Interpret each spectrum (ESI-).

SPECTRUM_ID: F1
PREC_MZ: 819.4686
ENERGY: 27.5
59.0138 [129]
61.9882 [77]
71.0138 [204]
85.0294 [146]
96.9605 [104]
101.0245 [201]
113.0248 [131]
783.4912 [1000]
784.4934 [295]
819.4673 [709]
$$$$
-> Fragments with one fitting formula: 113.0248 C5H5O3-, 101.0245 C4H5O3-, 85.0294 C4H5O2-, 71.0138 C3H3O2-, 59.0138 C2H3O2-. No formula scored well. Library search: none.

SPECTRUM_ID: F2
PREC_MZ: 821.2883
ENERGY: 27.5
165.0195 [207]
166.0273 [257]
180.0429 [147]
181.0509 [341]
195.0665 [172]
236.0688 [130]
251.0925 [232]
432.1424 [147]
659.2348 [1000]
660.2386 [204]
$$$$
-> No formula scored well. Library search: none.

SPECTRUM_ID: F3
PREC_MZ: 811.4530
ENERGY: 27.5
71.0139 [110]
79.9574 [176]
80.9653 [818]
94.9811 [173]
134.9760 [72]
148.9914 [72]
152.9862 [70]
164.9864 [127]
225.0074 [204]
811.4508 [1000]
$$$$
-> Best ion formula, uncertain: C39H71O15S-. (p = 0.56).
Peaks: 71.0139 C3H3O2-; 80.9653 HO3S-; 94.9811 CH3O3S-; 134.9760 C3H3O4S-; 148.9914 C4H5O4S-; 152.9862 C3H5O5S-; 164.9864 C4H5O5S-; 225.0074 C6H9O7S-; 811.4508 C39H71O15S- precursor

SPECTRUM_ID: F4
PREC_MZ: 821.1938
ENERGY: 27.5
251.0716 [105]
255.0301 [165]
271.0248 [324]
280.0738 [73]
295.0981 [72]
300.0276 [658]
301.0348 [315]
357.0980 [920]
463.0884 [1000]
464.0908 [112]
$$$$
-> No formula scored well. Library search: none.

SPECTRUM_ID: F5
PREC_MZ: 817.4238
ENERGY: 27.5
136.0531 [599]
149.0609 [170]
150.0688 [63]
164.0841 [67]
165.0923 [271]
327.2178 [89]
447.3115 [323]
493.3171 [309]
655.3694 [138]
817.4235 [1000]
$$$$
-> Ion C40H65O17-, likely [M-H]- of C40H66O17; structure open. (p = 0.76).
Peaks: 136.0531 C8H8O2-•; 149.0609 C9H9O2-; 150.0688 C9H10O2-•; 164.0841 C10H12O2-•; 165.0923 C10H13O2-; 327.2178 C18H31O5-; 447.3115 C27H43O5-; 493.3171 C28H45O7-; 655.3694 C34H55O12-; 817.4235 C40H65O17- precursor

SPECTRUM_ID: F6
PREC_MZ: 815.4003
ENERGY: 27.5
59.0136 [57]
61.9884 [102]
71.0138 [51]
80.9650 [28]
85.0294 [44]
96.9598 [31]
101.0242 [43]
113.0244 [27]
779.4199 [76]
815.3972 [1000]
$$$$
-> Fragments with one fitting formula: 113.0244 C5H5O3-, 101.0242 C4H5O3-, 85.0294 C4H5O2-, 71.0138 C3H3O2-, 59.0136 C2H3O2-. No formula scored well. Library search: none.

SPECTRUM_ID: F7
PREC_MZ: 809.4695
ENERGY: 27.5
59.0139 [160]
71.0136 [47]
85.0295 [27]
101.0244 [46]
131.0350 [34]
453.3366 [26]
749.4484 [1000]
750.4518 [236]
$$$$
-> Tentatively alpha-Hederin, CC1OC(OC2C(OC3CCC4(C)C(CCC5(C)C4CC=C4C6CC(C)(C)CCC6(C(=O)O)CCC45C)C3(C)CO)OCC(O)C2O)C(O)C(O)C1O or a related isomer (C41H66O12, [M+CH3COO]-). Class: Prenol lipids. (p = 0.53).
Peaks: 59.0139 C2H3O2-; 71.0136 C3H3O2-; 101.0244 C4H5O3-; 749.4484 C41H65O12- loss of C2H4O2
Chance of each structure for C41H66O12 [M+CH3COO]-: alpha-Hederin, CC1OC(OC2C(OC3CCC4(C)C(CCC5(C)C4CC=C4C6CC(C)(C)CCC6(C(=O)O)CCC45C)C3(C)CO)OCC(O)C2O)C(O)C(O)C1O 0.53; Pulchinenoside A, C=C(C)C1CCC2(C(=O)O)CCC3(C)C(CCC4C5(C)CCC(OC6OCC(O)C(O)C6OC6OC(C)C(O)C(O)C6O)C(C)(CO)C5CCC43C)C12 0.06; CC1OC(OC2COC(OC3CCC4(C)C(CCC5(C)C4CC=C4C6CC(C)(C)CCC6(C(=O)O)CCC45C)C3(C)CO)C(O)C2O)C(O)C(O)C1O 0.03; other 0.38

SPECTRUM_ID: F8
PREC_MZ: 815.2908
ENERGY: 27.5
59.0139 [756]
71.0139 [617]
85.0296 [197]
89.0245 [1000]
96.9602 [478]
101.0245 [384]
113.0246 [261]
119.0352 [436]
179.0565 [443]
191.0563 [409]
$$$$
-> Fragments with one fitting formula: 119.0352 C4H7O4-, 113.0246 C5H5O3-, 101.0245 C4H5O3-, 89.0245 C3H5O3-, 85.0296 C4H5O2-, 71.0139 C3H3O2-, 59.0139 C2H3O2-. No formula scored well. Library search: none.

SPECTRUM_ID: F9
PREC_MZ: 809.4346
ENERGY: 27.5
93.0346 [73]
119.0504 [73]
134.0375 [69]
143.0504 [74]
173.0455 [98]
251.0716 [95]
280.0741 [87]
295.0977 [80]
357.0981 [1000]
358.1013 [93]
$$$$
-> Fragments with one fitting formula: 93.0346 C6H5O-. No formula scored well. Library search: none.

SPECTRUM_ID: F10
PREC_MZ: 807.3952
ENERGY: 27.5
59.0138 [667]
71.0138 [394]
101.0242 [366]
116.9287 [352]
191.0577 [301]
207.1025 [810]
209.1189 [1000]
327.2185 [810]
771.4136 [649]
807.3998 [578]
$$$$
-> Fragments with one fitting formula: 101.0242 C4H5O3-, 71.0138 C3H3O2-, 59.0138 C2H3O2-. No formula scored well. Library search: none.

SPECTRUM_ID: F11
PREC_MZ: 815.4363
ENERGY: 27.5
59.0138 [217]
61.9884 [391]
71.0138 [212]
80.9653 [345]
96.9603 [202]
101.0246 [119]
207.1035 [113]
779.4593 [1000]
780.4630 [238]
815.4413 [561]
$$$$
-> Best ion formula, uncertain: C42H68ClO13-. (p = 0.52).
Peaks: 59.0138 C2H3O2-; 71.0138 C3H3O2-; 101.0246 C4H5O3-; 207.1035 C12H15O3-; 779.4593 C42H67O13- loss of HCl; 815.4413 C42H68ClO13- precursor

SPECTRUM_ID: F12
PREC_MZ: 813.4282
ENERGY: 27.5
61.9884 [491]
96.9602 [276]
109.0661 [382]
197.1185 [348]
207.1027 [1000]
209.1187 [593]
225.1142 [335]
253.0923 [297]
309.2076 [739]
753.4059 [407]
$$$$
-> Best ion formula, uncertain: C41H65O16-. (p = 0.59).
Peaks: 109.0661 C7H9O-; 197.1185 C11H17O3-; 207.1027 C12H15O3-; 209.1187 C12H17O3-; 225.1142 C12H17O4-; 309.2076 C18H29O4-

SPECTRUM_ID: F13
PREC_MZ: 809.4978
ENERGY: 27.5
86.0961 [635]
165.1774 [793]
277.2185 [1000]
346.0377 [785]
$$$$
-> Best ion formula, uncertain: C44H74O11P-.

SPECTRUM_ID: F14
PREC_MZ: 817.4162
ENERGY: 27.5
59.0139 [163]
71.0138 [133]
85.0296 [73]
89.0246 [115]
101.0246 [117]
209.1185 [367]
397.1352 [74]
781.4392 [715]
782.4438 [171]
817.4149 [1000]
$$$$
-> Best ion formula, uncertain: C41H66ClO14-. (p = 0.64).
Peaks: 59.0139 C2H3O2-; 71.0138 C3H3O2-; 85.0296 C4H5O2-; 89.0246 C3H5O3-; 101.0246 C4H5O3-; 209.1185 C12H17O3-; 397.1352 C15H25O12-; 781.4392 C41H65O14- loss of HCl; 817.4149 C41H66ClO14- precursor

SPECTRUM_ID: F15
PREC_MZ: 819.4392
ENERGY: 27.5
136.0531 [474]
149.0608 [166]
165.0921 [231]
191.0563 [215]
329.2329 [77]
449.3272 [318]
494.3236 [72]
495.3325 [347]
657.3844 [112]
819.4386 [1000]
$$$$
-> Best ion formula, uncertain: C40H67O17-. (p = 0.63).
Peaks: 136.0531 C8H8O2-•; 149.0608 C9H9O2-; 165.0921 C10H13O2-; 191.0563 C7H11O6-; 449.3272 C27H45O5-; 495.3325 C28H47O7-; 819.4386 C40H67O17- precursor

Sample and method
Source given for the study: Ilex latifolia
Mass spectrometer: Q Exactive
Project: Reference metabolome of Ilex latifolia, several tissues, redundant spectra removed
